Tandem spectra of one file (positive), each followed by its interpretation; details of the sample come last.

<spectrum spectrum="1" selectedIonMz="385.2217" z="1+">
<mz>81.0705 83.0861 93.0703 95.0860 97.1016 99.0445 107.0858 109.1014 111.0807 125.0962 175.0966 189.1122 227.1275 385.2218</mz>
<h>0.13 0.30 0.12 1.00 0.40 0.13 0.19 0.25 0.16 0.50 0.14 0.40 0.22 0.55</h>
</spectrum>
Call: Tentative composition C20H33O7+. Another ion of the same compound would help confirm this. (p = 0.86). It comes off at 4.1 min.
Fragment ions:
385.2218 C20H33O7+ precursor
227.1275 C12H19O4+
189.1122 C9H17O4+
175.0966 C8H15O4+
111.0807 C7H11O+
109.1014 C8H13+
107.0858 C8H11+
99.0445 C5H7O2+
97.1016 C7H13+
95.0860 C7H11+
93.0703 C7H9+
83.0861 C6H11+
81.0705 C6H9+

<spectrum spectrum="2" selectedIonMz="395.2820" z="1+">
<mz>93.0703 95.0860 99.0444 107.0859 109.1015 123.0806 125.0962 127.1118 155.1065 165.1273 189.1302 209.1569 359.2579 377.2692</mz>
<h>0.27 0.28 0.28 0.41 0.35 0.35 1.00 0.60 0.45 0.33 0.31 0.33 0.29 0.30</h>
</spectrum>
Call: Fragments with one fitting formula: 165.1273 C11H17O+, 155.1065 C9H15O2+, 127.1118 C8H15O+, 109.1015 C8H13+, 107.0859 C8H11+, 99.0444 C5H7O2+, 95.0860 C7H11+, 93.0703 C7H9+. Formula candidates: C20H43O5S+ 0.15; C22H40N2O2P+ 0.11. It comes off at 4.1 min.

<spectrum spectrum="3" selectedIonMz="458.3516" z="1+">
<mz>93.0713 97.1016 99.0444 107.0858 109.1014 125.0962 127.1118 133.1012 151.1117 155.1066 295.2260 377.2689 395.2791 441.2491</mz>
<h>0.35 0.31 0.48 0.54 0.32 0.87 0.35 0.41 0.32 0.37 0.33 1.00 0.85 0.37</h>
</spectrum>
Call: Fragments with one fitting formula: 155.1066 C9H15O2+, 151.1117 C10H15O+, 133.1012 C10H13+, 127.1118 C8H15O+, 109.1014 C8H13+, 107.0858 C8H11+, 99.0444 C5H7O2+, 97.1016 C7H13+. It comes off at 4.1 min.

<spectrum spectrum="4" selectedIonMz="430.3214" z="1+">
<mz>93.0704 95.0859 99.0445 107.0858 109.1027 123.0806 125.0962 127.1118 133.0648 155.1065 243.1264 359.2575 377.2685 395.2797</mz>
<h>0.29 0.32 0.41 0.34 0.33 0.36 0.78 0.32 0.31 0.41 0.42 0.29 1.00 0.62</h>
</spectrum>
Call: Fragments with one fitting formula: 155.1065 C9H15O2+, 127.1118 C8H15O+, 107.0858 C8H11+, 99.0445 C5H7O2+, 95.0859 C7H11+, 93.0704 C7H9+. It comes off at 4.1 min.

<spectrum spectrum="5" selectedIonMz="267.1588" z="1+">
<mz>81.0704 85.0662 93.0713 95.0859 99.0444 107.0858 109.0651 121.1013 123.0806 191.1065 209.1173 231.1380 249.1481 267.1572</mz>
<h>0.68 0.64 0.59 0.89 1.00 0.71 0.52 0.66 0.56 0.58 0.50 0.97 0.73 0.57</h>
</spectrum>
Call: Mass differences fit H2O to 249.1481, 2 H2O to 231.1380. Formula candidates: C15H23O4+ 0.90. If C15H23O4+: main product ions: 249.1481 C15H21O3+, 231.1380 C15H19O2+, 209.1173 C12H17O3+, 191.1065 C12H15O2+, 109.0651 C7H9O+, 107.0858 C8H11+, 99.0444 C5H7O2+, 95.0859 C7H11+, 81.0704 C6H9+. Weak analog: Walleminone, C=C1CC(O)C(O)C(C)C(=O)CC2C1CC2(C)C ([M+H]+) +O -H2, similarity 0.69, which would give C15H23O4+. It comes off at 4.1 min.

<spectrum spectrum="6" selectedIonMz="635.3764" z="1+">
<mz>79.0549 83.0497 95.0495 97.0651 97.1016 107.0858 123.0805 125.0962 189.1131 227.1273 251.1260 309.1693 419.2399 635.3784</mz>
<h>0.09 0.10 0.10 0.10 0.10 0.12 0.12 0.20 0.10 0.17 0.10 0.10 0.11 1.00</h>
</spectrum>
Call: Tentative composition C35H55O10+. A better scan would help confirm this. (p = 0.59). It comes off at 4.1 min.
Fragment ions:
635.3784 C35H55O10+ precursor
309.1693 C17H25O5+
227.1273 C12H19O4+
189.1131 C9H17O4+
107.0858 C8H11+
97.1016 C7H13+
97.0651 C6H9O+
95.0495 C6H7O+
83.0497 C5H7O+
79.0549 C6H7+

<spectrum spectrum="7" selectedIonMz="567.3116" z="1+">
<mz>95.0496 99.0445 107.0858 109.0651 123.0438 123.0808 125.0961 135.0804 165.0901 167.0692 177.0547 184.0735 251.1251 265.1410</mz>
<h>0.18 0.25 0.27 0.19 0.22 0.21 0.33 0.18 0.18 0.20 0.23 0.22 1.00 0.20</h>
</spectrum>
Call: Tentative composition C28H48NaO10+. The call may need more than this one scan. (p = 0.62). It comes off at 4.2 min.
Fragment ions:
265.1410 C13H22NaO4+
251.1251 C12H20NaO4+
184.0735 C9H12O4+•
177.0547 C10H9O3+
165.0901 C10H13O2+
123.0438 C7H7O2+
109.0651 C7H9O+
107.0858 C8H11+
99.0445 C5H7O2+
95.0496 C6H7O+

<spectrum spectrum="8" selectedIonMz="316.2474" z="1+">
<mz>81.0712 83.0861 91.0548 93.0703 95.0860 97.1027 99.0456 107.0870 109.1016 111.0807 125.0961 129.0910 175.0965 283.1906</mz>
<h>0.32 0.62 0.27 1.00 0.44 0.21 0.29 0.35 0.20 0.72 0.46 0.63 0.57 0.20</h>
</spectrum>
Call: Tentative composition C17H34NO4+. It comes off at 4.2 min.

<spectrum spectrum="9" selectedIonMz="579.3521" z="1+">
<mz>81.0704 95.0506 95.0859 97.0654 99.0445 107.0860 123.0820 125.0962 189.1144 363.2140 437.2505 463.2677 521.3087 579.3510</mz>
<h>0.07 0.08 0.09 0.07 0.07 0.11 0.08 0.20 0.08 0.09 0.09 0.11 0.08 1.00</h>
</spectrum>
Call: Tentative composition C32H51O9+. A better scan would help confirm this. It comes off at 4.2 min.

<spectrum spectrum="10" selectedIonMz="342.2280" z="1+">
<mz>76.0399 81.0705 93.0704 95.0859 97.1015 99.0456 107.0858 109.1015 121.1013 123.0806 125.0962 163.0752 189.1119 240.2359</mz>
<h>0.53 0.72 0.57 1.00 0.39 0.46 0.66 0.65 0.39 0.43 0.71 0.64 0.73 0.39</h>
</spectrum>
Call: Tentative composition C18H32NO5+. (p = 0.74). It comes off at 4.2 min.
Fragment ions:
189.1119 C9H17O4+
163.0752 C10H11O2+
109.1015 C8H13+
107.0858 C8H11+
97.1015 C7H13+
95.0859 C7H11+
93.0704 C7H9+
81.0705 C6H9+
76.0399 C2H6NO2+

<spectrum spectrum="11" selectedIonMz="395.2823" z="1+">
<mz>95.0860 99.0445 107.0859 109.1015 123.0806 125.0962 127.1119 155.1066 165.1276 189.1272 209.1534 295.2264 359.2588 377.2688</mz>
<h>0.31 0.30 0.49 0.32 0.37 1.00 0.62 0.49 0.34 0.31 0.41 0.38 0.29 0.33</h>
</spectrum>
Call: Fragments with one fitting formula: 165.1276 C11H17O+, 155.1066 C9H15O2+, 127.1119 C8H15O+, 109.1015 C8H13+, 107.0859 C8H11+, 99.0445 C5H7O2+, 95.0860 C7H11+. Formula candidates: C20H43O5S+ 0.19; C22H40N2O2P+ 0.11. It comes off at 4.2 min.

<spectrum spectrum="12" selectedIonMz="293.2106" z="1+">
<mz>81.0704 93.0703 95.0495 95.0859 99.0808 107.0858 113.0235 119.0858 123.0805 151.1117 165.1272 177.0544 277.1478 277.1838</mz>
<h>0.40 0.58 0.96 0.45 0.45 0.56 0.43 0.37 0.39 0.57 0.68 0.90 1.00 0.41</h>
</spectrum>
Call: Fragments with one fitting formula: 165.1272 C11H17O+, 151.1117 C10H15O+, 119.0858 C9H11+, 113.0235 C5H5O3+, 107.0858 C8H11+, 99.0808 C6H11O+, 95.0859 C7H11+, 95.0495 C6H7O+, 93.0703 C7H9+, 81.0704 C6H9+. It comes off at 4.2 min.

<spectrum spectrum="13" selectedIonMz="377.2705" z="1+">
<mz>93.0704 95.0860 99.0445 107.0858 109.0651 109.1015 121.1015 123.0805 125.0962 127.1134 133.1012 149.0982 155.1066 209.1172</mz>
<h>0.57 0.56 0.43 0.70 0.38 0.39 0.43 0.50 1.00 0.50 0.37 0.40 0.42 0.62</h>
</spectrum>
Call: Fragments with one fitting formula: 155.1066 C9H15O2+, 133.1012 C10H13+, 109.1015 C8H13+, 109.0651 C7H9O+, 107.0858 C8H11+, 99.0445 C5H7O2+, 95.0860 C7H11+, 93.0704 C7H9+. It comes off at 4.2 min.

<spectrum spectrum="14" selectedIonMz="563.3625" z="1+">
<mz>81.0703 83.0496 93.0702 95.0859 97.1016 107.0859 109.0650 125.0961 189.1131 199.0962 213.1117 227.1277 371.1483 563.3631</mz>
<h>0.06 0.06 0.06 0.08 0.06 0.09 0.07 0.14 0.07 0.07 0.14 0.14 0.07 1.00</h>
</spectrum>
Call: Fragments with one fitting formula: 109.0650 C7H9O+, 107.0859 C8H11+, 97.1016 C7H13+, 95.0859 C7H11+, 93.0702 C7H9+, 83.0496 C5H7O+, 81.0703 C6H9+. Formula candidates: C30H51N4O4S+ 0.11. It comes off at 4.2 min.

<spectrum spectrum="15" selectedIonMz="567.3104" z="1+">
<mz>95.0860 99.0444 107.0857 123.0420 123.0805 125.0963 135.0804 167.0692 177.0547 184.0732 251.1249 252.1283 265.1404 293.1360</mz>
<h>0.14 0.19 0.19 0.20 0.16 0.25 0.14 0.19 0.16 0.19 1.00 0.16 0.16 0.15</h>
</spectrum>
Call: Fragments with one fitting formula: 107.0857 C8H11+, 99.0444 C5H7O2+, 95.0860 C7H11+. It comes off at 4.3 min.

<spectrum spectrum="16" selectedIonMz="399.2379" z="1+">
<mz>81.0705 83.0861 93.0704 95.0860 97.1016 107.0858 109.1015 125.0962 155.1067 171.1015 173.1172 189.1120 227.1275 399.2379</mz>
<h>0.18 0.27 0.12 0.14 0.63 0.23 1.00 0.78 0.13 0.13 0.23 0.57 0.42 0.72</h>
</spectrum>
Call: Likely formula C21H34O7 ([M+H]+, ion C21H35O7+). (p = 0.72). It comes off at 4.3 min.
Fragment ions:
399.2379 C21H35O7+ precursor
227.1275 C12H19O4+
189.1120 C9H17O4+
173.1172 C9H17O3+
171.1015 C9H15O3+
155.1067 C9H15O2+
109.1015 C8H13+
107.0858 C8H11+
97.1016 C7H13+
95.0860 C7H11+
93.0704 C7H9+
83.0861 C6H11+
81.0705 C6H9+

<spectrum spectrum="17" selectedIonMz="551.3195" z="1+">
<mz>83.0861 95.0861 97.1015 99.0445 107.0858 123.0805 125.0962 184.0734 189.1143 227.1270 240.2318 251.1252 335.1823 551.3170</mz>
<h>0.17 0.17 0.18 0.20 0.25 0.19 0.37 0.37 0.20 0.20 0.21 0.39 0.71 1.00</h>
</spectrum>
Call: Fragments with one fitting formula: 107.0858 C8H11+, 99.0445 C5H7O2+, 97.1015 C7H13+, 95.0861 C7H11+, 83.0861 C6H11+. It comes off at 4.3 min.

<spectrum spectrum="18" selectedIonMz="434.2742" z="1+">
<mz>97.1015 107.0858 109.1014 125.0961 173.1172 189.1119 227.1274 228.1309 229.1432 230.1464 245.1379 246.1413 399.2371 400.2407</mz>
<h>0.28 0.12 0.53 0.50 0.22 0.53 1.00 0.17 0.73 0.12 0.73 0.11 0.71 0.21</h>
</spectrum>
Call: Likely formula C21H36O8 ([M+NH4]+, ion C21H40NO8+). (p = 0.99). It comes off at 4.3 min.
Fragment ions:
399.2371 C21H35O7+ (H2O + NH3 lost)
245.1379 C12H21O5+
229.1432 C12H21O4+
227.1274 C12H19O4+
189.1119 C9H17O4+
173.1172 C9H17O3+
109.1014 C8H13+
107.0858 C8H11+
97.1015 C7H13+

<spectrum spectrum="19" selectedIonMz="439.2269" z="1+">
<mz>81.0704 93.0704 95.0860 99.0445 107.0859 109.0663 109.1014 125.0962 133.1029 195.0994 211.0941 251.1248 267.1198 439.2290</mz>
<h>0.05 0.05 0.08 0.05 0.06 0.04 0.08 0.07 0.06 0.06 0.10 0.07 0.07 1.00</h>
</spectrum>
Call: Fragments with one fitting formula: 109.1014 C8H13+, 107.0859 C8H11+, 99.0445 C5H7O2+, 95.0860 C7H11+, 93.0704 C7H9+, 81.0704 C6H9+. It comes off at 4.3 min.

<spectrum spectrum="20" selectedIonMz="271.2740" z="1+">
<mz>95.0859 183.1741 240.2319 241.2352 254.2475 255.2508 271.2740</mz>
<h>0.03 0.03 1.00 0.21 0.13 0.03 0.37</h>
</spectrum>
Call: Tentatively N-[3-(methylamino)propyl]dodecanamide, CCCCCCCCCCCC(=O)NCCCNC or a related isomer (C16H34N2O, [M+H]+). (p = 0.66). It comes off at 4.3 min.
Chance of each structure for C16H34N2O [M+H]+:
N-[3-(methylamino)propyl]dodecanamide, CCCCCCCCCCCC(=O)NCCCNC: 0.66
other: 0.34
Fragment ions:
271.2740 C16H35N2O+ precursor
254.2475 C16H32NO+ (NH3 lost)
240.2319 C15H30NO+ (CH5N lost)

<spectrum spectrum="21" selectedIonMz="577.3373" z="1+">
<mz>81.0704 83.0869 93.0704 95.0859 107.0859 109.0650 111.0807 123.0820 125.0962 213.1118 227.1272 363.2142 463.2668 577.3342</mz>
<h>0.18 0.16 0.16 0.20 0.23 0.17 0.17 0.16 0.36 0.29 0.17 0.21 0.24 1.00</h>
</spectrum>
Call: Fragments with one fitting formula: 111.0807 C7H11O+, 109.0650 C7H9O+, 107.0859 C8H11+, 95.0859 C7H11+, 93.0704 C7H9+, 81.0704 C6H9+. It comes off at 4.4 min.

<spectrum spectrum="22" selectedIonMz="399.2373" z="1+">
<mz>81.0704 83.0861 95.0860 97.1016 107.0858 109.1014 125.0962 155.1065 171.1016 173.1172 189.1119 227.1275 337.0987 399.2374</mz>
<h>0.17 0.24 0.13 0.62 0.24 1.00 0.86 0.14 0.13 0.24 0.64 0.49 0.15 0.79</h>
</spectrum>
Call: Likely formula C21H34O7 ([M+H]+, ion C21H35O7+). (p = 0.72). It comes off at 4.4 min.
Fragment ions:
399.2374 C21H35O7+ precursor
227.1275 C12H19O4+
189.1119 C9H17O4+
173.1172 C9H17O3+
171.1016 C9H15O3+
155.1065 C9H15O2+
109.1014 C8H13+
107.0858 C8H11+
97.1016 C7H13+
95.0860 C7H11+
83.0861 C6H11+
81.0704 C6H9+

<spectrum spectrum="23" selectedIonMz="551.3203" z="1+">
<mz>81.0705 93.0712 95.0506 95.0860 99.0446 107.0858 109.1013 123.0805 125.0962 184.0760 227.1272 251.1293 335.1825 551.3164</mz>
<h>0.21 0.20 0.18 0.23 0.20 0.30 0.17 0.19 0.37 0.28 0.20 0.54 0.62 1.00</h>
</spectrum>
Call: Fragments with one fitting formula: 109.1013 C8H13+, 107.0858 C8H11+, 99.0446 C5H7O2+, 95.0860 C7H11+, 81.0705 C6H9+. It comes off at 4.4 min.

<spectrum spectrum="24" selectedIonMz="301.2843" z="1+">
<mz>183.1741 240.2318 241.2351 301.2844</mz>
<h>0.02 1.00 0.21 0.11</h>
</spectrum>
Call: [M+H]+ of C17H36N2O2; probably lauramidopropyl dimethylamine oxide, CCCCCCCCCCCC(=O)NCCC[N+](C)(C)[O-] or a near isomer. Likely class: Fatty Acyls. (p = 0.76). It comes off at 4.4 min.
Chance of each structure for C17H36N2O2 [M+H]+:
lauramidopropyl dimethylamine oxide, CCCCCCCCCCCC(=O)NCCC[N+](C)(C)[O-]: 0.76
other: 0.24
Fragment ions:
301.2844 C17H37N2O2+ precursor
240.2318 C15H30NO+ (C2H7NO lost)

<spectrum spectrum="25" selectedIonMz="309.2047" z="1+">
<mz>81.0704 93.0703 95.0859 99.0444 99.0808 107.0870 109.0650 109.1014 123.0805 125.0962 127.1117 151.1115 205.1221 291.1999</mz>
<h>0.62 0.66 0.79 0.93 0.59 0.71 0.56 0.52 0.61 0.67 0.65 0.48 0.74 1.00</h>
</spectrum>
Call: Fragments with one fitting formula: 151.1115 C10H15O+, 127.1117 C8H15O+, 109.1014 C8H13+, 109.0650 C7H9O+, 99.0808 C6H11O+, 99.0444 C5H7O2+, 95.0859 C7H11+, 93.0703 C7H9+, 81.0704 C6H9+. It comes off at 4.4 min.

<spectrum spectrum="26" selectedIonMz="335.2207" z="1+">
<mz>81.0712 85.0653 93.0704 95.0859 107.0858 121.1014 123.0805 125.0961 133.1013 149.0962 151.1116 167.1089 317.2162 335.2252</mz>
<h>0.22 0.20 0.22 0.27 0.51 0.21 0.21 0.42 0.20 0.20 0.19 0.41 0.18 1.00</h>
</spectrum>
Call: Fragments with one fitting formula: 151.1116 C10H15O+, 149.0962 C10H13O+, 133.1013 C10H13+, 107.0858 C8H11+, 95.0859 C7H11+, 93.0704 C7H9+, 85.0653 C5H9O+. It comes off at 4.4 min.

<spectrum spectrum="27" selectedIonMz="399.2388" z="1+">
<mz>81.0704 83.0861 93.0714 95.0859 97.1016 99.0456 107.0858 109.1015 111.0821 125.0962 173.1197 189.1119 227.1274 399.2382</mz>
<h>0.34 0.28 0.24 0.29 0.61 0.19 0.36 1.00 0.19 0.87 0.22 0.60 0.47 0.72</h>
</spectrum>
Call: Likely formula C21H34O7 ([M+H]+, ion C21H35O7+). (p = 0.71). It comes off at 4.5 min.
Fragment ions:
399.2382 C21H35O7+ precursor
227.1274 C12H19O4+
189.1119 C9H17O4+
109.1015 C8H13+
107.0858 C8H11+
97.1016 C7H13+
95.0859 C7H11+
83.0861 C6H11+
81.0704 C6H9+

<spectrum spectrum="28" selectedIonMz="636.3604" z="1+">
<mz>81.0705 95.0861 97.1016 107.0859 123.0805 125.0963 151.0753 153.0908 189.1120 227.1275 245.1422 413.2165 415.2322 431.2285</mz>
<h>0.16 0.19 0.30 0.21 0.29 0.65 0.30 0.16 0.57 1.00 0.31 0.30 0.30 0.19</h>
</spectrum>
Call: Tentative composition C30H54NO13+. (p = 0.88). It comes off at 4.5 min.
Fragment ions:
431.2285 C21H35O9+
415.2322 C21H35O8+
413.2165 C21H33O8+
245.1422 C15H19NO2+•
227.1275 C12H19O4+
189.1120 C9H17O4+
153.0908 C9H13O2+
151.0753 C9H11O2+
107.0859 C8H11+
97.1016 C7H13+
95.0861 C7H11+
81.0705 C6H9+

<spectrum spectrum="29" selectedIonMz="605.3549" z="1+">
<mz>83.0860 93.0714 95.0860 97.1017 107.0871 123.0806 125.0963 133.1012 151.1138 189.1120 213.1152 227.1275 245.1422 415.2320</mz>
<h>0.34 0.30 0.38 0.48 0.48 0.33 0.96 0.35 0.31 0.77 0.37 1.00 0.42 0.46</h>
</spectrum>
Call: Likely formula C30H52O12 ([M+H]+, ion C30H53O12+). (p = 0.80). It comes off at 4.5 min.
Fragment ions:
415.2320 C21H35O8+
227.1275 C12H19O4+
189.1120 C9H17O4+
133.1012 C10H13+
97.1017 C7H13+
95.0860 C7H11+
83.0860 C6H11+

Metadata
Listed for the study as a whole: Homo sapiens, environmental samples
Acquired on: Orbitrap (Q-Exactive)
Preparation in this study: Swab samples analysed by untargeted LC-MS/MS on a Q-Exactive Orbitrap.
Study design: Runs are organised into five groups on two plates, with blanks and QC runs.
Material: swab
MassIVE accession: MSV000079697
